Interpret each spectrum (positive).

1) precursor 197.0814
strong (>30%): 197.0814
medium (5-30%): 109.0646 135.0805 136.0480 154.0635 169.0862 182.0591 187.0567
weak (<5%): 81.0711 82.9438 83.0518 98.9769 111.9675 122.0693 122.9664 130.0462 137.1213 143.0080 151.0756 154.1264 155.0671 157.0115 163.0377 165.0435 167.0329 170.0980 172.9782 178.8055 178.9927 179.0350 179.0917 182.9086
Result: Composition C10H13O4+; not identified further. It comes off at 289 s.

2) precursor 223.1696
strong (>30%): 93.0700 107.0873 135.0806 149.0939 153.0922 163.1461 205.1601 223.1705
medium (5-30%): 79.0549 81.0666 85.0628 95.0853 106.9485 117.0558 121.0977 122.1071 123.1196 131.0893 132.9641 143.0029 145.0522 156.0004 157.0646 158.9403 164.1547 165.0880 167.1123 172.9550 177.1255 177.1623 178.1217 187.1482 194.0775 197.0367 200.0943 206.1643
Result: Composition C14H23O2+; not identified further. A better scan would help confirm this. Much of the strong signal is not assigned to this ion. It comes off at 292 s.

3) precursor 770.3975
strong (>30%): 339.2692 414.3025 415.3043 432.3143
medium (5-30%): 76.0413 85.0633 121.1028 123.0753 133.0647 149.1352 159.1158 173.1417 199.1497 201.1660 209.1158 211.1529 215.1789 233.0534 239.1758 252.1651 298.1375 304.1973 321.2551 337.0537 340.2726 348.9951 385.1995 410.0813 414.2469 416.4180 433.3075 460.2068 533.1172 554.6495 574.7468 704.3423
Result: Ion formula probably C38H60NO15+. A better scan would help confirm this. It comes off at 292 s.
Fragment ions: 133.0647 C9H9O+; 215.1789 C16H23+; 339.2692 C24H35O+; 414.3025 C26H40NO3+

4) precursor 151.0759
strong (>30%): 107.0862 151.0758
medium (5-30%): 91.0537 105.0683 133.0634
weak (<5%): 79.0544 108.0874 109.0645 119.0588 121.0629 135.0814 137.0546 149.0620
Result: Composition C9H11O2+; not identified further. A better scan would help confirm this. It comes off at 293 s.
Fragment ions: 91.0537 C7H7+ (loss of C2H4O2); 107.0862 C8H11+ (loss of CO2); 151.0758 precursor

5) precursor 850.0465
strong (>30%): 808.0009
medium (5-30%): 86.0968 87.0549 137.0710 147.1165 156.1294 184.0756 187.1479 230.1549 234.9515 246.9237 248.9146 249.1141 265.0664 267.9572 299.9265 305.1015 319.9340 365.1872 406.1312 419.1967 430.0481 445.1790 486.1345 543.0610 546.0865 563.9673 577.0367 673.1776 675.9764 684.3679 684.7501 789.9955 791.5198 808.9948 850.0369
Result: Precursor loses C3H6 to 808.0009. Fragments with one fitting formula: 147.1165 C11H15+, 87.0549 C3H7N2O+, 86.0968 C5H12N+. No confident formula. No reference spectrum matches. It comes off at 294 s.

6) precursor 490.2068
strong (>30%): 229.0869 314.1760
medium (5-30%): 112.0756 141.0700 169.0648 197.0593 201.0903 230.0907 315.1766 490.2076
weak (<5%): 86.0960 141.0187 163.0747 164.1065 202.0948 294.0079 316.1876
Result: Ion C25H32NO9+, likely [M+H]+ of C25H31NO9; structure open. Likely class: Organooxygen compounds. It comes off at 295 s.
Chance of each structure for C25H31NO9 [M+H]+: COc1cc(C=CC=CC=CC(=O)N2CCCCC2)ccc1OC1OC(C(=O)O)C(O)C(O)C1O (in silico) (0.15); none of these (0.85)
Fragment ions: 112.0756 C6H10NO+; 141.0700 C11H9+; 169.0648 C12H9O+; 197.0593 C13H9O2+; 229.0869 C14H13O3+; 314.1760 C19H24NO3+; 490.2076 precursor

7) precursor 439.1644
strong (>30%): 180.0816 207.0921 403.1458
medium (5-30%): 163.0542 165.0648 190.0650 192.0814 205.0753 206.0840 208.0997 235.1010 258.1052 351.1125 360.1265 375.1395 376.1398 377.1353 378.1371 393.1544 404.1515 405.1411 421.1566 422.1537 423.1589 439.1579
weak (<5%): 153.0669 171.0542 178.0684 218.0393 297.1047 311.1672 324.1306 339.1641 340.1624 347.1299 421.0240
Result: Ion C22H24ClN6O2+, likely [M+H]+ of C22H23ClN6O2; structure open. Likely class: Azoles. It comes off at 295 s.
Chance of each structure for C22H23ClN6O2 [M+H]+: CC(O)CCc1nc(Cl)c(CO)n1Cc1ccc(-c2ccccc2-c2nn[nH]n2)cc1 (0.19); CCCC(O)c1nc(Cl)c(CO)n1Cc1ccc(-c2ccccc2-c2nn[nH]n2)cc1 (0.15); none of these (0.66)
Fragment ions: 153.0669 C7H9N2O2+; 163.0542 C13H7+; 180.0816 C13H10N+; 190.0650 C14H8N+; 192.0814 C14H10N+; 206.0840 C14H10N2+•; 207.0921 C14H11N2+; 208.0997 C14H12N2+•; 235.1010 C13H16ClN2+; 258.1052 C16H17ClN+; 351.1125 C18H16ClN6+ (loss of C4H8O2); 403.1458 C22H20ClN6+ (loss of 2 H2O); 421.1566 C22H22ClN6O+ (loss of H2O)

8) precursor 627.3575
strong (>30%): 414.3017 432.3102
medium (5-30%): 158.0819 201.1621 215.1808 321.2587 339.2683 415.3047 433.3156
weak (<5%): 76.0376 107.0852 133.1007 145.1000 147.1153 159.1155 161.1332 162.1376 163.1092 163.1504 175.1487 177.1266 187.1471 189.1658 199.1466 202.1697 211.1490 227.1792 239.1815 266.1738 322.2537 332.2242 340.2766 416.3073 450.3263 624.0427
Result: [M+H]+ of C32H51NO11; a weak lead is Glycochenodeoxycholic acid 3-glucuronide, CC(CCC(=O)NCC(=O)O)C1CCC2C3C(O)CC4CC(OC5OC(C(=O)O)C(O)C(O)C5O)CCC4(C)C3CCC12C or something close to it. Likely class: Steroids and steroid derivatives. The selected precursor is its M+1 isotope peak. It comes off at 296 s.

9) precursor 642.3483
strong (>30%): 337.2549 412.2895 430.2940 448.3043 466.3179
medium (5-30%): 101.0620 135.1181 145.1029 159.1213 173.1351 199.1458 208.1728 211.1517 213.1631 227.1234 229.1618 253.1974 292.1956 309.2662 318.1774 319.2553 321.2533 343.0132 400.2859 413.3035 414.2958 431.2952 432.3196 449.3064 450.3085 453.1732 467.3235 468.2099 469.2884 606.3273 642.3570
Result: Ion formula probably C32H52NO12+. It comes off at 296 s.
Chance of each structure for C32H51NO12 [M+H]+: CC(CCC(=O)NCC(=O)O)C1CCC2C3C(O)CC4CC(OC5OC(C(=O)O)C(O)C(O)C5O)CCC4(C)C3CC(O)C12C (0.32); none of these (0.68)
Fragment ions: 135.1181 C10H15+; 337.2549 C24H33O+; 400.2859 C25H38NO3+; 412.2895 C19H42NO8+; 466.3179 C26H44NO6+; 468.2099 C19H34NO12+; 606.3273 C32H48NO10+ (loss of 2 H2O); 642.3570 precursor

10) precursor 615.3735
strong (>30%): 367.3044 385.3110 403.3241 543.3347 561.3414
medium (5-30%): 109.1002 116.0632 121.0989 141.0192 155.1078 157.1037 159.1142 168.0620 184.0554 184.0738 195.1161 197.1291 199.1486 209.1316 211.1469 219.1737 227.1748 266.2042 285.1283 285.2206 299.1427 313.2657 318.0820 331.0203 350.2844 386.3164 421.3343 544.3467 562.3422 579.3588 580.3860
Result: Ion formula probably C32H55O11+. It comes off at 297 s.
Fragment ions: 141.0192 C6H5O4+; 155.1078 C9H15O2+; 184.0738 C9H12O4+•; 199.1486 C15H19+; 285.1283 C21H17O+; 285.2206 C20H29O+; 299.1427 C22H19O+; 385.3110 C26H41O2+; 543.3347 C32H47O7+ (loss of H8O4); 561.3414 C32H49O8+ (loss of 3 H2O)

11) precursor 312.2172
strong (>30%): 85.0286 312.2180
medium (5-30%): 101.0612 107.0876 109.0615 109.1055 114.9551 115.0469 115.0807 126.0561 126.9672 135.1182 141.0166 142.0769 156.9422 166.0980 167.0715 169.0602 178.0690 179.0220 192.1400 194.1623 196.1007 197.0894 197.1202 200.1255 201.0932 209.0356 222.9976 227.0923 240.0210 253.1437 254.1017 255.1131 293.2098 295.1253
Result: Ion formula probably C17H30NO4+. It comes off at 297 s.

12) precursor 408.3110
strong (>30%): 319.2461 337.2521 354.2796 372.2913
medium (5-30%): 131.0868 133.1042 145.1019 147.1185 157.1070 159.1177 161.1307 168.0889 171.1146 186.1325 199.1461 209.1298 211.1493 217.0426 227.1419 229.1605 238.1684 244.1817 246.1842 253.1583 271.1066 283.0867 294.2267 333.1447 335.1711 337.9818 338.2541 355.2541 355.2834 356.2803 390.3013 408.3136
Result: Ion C24H42NO4+, likely [M+H]+ of C24H41NO4; structure open. It comes off at 298 s.

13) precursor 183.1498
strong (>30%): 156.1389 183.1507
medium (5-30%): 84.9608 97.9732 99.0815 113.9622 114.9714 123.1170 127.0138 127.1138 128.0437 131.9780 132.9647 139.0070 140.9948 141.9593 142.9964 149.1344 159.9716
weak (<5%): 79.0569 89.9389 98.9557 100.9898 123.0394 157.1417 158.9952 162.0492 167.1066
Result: Ion formula probably C10H19N2O+. It comes off at 299 s.
Fragment ions: 99.0815 C6H11O+ (loss of C4H8N2); 123.1170 C9H15+ (loss of CH4N2O); 156.1389 C9H18NO+ (loss of HCN); 183.1507 precursor

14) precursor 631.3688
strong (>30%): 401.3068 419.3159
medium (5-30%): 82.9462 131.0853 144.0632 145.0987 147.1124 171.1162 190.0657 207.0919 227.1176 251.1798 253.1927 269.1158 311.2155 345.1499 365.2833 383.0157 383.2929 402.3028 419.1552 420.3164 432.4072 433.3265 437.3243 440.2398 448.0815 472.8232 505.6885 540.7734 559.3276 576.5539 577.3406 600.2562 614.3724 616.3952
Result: Ion formula probably C32H55O12+. A better scan would help confirm this. It comes off at 299 s.
Fragment ions: 131.0853 C10H11+; 171.1162 C13H15+; 251.1798 C19H23+; 345.1499 C23H21O3+; 401.3068 C26H41O3+; 419.1552 C18H27O11+; 419.3159 C26H43O4+; 559.3276 C32H47O8+ (loss of H8O4); 577.3406 C32H49O9+ (loss of 3 H2O)

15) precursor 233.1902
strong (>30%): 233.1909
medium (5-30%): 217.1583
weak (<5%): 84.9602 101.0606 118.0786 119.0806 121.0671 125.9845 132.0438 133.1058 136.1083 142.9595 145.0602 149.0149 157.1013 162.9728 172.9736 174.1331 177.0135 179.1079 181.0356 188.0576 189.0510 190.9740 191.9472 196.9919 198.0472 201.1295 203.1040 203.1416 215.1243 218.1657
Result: Ion formula probably C16H25O+. A better scan would help confirm this. It comes off at 302 s.

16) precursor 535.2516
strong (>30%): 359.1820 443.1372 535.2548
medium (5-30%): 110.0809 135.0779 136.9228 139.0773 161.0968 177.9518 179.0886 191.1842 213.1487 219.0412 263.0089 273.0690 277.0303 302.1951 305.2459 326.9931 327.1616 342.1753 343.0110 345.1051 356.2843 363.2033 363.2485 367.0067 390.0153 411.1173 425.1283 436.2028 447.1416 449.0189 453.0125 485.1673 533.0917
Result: Ion formula probably C26H40NaO10+. It comes off at 304 s.

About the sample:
Source: Homo sapiens
Mass spectrometer: maXis 4G
Study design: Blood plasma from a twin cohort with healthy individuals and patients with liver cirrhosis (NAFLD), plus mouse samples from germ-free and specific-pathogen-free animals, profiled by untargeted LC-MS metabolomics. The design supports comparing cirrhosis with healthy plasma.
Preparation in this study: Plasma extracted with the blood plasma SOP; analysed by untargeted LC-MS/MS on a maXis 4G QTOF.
Material: blood plasma
Clinical group: healthy
Title: Nobel twin study blood plasma
